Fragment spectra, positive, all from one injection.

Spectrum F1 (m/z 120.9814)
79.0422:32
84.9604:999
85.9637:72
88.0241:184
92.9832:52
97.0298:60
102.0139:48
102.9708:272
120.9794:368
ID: Reads as inorganic or metal-containing ion. This scan alone may not settle the call. Estimated probability 0.78. RT = 267 s

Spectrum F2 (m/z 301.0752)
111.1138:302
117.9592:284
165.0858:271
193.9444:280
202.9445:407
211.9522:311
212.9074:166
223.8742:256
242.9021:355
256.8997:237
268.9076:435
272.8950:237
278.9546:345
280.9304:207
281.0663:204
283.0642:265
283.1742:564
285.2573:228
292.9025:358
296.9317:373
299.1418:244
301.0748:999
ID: Tentative composition C18H15NaOP+. Another ion of the same compound would help confirm this. Some main peaks are unassigned, so the spectrum may be mixed. RT = 271 s

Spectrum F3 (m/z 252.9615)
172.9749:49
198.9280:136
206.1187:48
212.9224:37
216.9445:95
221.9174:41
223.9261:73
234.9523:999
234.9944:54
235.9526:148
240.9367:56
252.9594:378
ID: Reads as inorganic or metal-containing ion. Estimated probability 0.80. RT = 272 s

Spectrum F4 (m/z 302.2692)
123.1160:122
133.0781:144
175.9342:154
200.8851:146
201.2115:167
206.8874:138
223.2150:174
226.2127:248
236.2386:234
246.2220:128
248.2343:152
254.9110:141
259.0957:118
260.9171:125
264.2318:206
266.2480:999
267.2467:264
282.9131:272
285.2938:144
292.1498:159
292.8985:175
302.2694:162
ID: Tentative composition C17H36NO3+. Some main peaks are unassigned, so the spectrum may be mixed. RT = 273 s

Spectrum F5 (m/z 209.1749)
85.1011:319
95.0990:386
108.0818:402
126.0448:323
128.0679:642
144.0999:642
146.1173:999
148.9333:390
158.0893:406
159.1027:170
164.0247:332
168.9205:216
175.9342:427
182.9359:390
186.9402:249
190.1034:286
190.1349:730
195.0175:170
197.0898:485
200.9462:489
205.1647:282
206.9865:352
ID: Low-mass fragments fit 108.0818 C7H10N+. RT = 274 s

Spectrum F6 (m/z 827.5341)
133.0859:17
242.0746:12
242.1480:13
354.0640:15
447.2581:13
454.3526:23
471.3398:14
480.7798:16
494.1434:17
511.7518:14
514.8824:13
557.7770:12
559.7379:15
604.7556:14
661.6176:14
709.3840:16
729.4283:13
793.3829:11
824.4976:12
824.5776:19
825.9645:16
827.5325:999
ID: Tentative composition C40H76N4NaO12+. Another ion of the same compound would help confirm this. RT = 275 s

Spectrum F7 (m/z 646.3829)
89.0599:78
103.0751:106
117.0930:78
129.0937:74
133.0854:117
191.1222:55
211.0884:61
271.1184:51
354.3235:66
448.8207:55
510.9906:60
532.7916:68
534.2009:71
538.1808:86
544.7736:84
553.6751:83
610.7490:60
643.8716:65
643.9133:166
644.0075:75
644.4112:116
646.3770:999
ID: Low-mass fragments fit 117.0930 C6H13O2+, 89.0599 C4H9O2+. Often a marker: 89.0599 (polyethylene glycol unit); isomers are possible. RT = 275 s

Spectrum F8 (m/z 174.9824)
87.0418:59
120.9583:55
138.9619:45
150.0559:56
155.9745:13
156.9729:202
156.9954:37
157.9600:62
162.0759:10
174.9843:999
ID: Reads as inorganic or metal-containing ion. Estimated probability 0.80. RT = 276 s

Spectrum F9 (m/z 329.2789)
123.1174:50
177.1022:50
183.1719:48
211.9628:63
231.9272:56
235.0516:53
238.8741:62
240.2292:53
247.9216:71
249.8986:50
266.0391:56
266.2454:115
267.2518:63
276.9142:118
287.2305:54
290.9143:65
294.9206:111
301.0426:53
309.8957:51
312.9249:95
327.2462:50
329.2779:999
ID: Tentative composition C18H37N2O3+. This scan alone may not settle the call. RT = 277 s

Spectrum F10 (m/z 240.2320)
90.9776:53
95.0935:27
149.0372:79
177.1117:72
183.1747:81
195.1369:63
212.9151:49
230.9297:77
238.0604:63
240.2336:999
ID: Tentative composition C15H30NO+. Possibly formed in the source. RT = 279 s

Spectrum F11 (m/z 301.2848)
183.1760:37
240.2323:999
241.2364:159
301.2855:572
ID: Likely lauramidopropyl dimethylamine oxide, CCCCCCCCCCCC(=O)NCCC[N+](C)(C)[O-] or a close isomer (C17H36N2O2, [M+H]+). Class: Fatty Acyls. Estimated probability 0.76. RT = 280 s.
Ranked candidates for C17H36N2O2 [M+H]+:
lauramidopropyl dimethylamine oxide, CCCCCCCCCCCC(=O)NCCC[N+](C)(C)[O-] (76%)
something else (24%)
Annotated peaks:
240.2323 = C15H30NO+
301.2855 = C17H37N2O2+ (precursor)

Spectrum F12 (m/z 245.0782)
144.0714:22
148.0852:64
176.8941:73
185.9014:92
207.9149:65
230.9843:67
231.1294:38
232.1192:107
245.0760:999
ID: Tentative composition C12H14NaO4+. Another ion of the same compound would help confirm this. RT = 283 s

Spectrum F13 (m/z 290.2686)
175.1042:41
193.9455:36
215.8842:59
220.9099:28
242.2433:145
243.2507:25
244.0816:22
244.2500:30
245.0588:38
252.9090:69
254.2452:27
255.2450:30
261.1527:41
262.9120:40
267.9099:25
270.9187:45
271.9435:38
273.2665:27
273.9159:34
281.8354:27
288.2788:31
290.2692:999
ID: Ion formula C16H36NO3+; adduct and structure open. This scan alone may not settle the call. RT = 283 s

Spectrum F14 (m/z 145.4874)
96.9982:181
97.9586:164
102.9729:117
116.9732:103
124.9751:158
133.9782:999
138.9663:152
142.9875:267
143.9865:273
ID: Reads as inorganic or metal-containing ion. Estimated probability 0.80. RT = 288 s

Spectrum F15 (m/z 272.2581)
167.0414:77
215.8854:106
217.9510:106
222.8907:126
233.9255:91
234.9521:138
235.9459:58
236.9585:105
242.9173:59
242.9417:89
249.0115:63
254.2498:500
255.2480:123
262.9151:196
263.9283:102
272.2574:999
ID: Tentative composition C16H34NO2+. RT = 293 s

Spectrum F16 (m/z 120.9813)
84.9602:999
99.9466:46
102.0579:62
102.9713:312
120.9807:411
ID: Reads as inorganic or metal-containing ion. This scan alone may not settle the call. Estimated probability 0.76. RT = 298 s

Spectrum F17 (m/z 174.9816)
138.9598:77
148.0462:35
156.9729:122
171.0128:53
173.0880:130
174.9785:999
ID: Reads as inorganic or metal-containing ion. This scan alone may not settle the call. Estimated probability 0.78. RT = 299 s

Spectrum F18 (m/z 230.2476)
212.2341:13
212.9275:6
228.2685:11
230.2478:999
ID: Tentative composition C14H32NO+. RT = 299 s

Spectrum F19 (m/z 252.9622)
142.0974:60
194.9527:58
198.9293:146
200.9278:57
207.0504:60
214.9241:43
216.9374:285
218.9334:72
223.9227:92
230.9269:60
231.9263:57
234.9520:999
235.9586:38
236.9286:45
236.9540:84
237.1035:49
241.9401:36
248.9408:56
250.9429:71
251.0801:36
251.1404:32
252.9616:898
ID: Reads as inorganic or metal-containing ion. Estimated probability 0.80. RT = 300 s

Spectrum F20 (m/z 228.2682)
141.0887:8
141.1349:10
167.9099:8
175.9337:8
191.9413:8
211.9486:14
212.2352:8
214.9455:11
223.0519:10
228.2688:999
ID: Tentative composition C15H34N+. RT = 301 s

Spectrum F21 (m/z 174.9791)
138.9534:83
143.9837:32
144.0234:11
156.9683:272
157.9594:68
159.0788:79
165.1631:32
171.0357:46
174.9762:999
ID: Reads as inorganic or metal-containing ion. This scan alone may not settle the call. Estimated probability 0.74. RT = 301 s

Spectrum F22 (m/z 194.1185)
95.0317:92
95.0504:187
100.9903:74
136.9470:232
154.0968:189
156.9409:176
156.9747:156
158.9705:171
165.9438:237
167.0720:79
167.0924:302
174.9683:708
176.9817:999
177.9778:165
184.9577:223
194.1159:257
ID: Tentative composition C11H16NO2+. This scan alone may not settle the call. Some main peaks are unassigned, so the spectrum may be mixed. RT = 310 s

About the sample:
Organism: Homo sapiens
MS platform: maXis
Preparation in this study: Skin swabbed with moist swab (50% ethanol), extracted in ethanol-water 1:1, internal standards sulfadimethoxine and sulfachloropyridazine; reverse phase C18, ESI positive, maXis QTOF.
Run details: clinical group: healthy; method: C18 reverse phase, ESI positive, maXis; extract: ethanol-water 1:1; material: facial skin swab
Dataset: Shiseido skin samples
